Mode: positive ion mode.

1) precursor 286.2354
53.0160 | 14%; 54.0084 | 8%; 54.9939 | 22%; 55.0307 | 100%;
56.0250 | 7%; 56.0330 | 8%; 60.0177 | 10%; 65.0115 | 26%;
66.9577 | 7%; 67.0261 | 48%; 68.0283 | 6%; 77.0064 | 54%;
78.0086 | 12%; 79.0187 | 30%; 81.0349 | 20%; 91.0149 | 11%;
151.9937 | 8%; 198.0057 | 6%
The ion is C16H32NO3+. This scan alone may not settle the call. Some main peaks are unassigned, so the spectrum may be mixed. Elutes at 1.6 min.

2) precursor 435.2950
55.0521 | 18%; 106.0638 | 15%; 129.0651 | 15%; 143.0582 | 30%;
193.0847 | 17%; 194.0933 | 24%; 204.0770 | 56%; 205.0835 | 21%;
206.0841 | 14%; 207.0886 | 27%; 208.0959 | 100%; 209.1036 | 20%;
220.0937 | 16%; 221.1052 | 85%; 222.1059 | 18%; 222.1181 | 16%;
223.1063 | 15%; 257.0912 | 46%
No formula scored well. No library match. Elutes at 2.4 min.

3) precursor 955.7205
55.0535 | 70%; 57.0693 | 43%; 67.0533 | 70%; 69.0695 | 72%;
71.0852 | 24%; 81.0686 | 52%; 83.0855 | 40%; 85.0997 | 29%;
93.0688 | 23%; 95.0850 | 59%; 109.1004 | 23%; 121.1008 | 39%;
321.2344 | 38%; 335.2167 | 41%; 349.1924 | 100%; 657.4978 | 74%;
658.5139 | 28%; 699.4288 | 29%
By mass alone: 85.0997 C6H13+, 83.0855 C6H11+, 71.0852 C5H11+, 69.0695 C5H9+, 57.0693 C4H9+, 55.0535 C4H7+. No formula scored well. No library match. Elutes at 3.5 min.

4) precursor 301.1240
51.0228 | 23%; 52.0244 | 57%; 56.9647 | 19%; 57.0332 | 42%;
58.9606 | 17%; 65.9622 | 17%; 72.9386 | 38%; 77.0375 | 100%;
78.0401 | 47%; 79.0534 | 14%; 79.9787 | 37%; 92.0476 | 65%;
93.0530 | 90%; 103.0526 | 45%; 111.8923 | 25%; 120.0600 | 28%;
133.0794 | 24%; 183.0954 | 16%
By mass alone: 93.0530 C3H9O3+, 57.0332 C3H5O+. No formula scored well. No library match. Elutes at 0.7 min.

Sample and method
Source: Antarctic bacteria
Mass spectrometer: Agilent QTOF
This injection: medium: CGA
Dataset: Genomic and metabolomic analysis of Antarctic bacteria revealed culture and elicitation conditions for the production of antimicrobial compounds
Tags: Metabolome, Antarctic, Bacteria
